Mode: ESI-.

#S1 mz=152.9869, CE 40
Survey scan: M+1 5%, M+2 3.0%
80.965	999	HO3S-
152.987	385	precursor
71.014	130	C3H3O2-
134.976	30
79.958	26
108.997	21
Assignment: Tentatively 3-Sulfopropanoic acid, O=C(O)CCS(=O)(=O)O (C3H6O5S, [M-H]-). It comes off at 69 s.
Chance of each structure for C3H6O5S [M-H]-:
- 3-Sulfopropanoic acid, O=C(O)CCS(=O)(=O)O: 0.58
- 3-hydroxy-2-oxopropane-1-sulfonic acid, O=C(CO)CS(=O)(=O)O: 0.05
- something else: 0.37

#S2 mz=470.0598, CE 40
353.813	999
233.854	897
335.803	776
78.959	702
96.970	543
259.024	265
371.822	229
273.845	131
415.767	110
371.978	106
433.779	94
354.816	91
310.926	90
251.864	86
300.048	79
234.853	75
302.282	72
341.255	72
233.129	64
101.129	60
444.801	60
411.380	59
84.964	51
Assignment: Likely inorganic or metal-containing ion. It comes off at 69 s.

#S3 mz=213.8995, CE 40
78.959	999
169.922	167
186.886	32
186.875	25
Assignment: Likely inorganic or metal-containing ion. The spectrum may be mixed. It comes off at 68 s.

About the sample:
Species: Mus musculus
Instrument: Thermo Q Exactive HF hybrid Orbitrap
Preparation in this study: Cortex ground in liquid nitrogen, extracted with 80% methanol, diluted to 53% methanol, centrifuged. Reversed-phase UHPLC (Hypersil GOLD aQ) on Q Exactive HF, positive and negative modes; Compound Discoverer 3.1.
Material: anterior cingulate cortex
Genotype: Shank3b knockout
Sample metadata: chromatography: Reversed phase; Thermo Hypersil GOLD aQ (100 x 2.1mm,1.9um); treatment: KO; sample source: Anterior Cingulate Cortex
Title: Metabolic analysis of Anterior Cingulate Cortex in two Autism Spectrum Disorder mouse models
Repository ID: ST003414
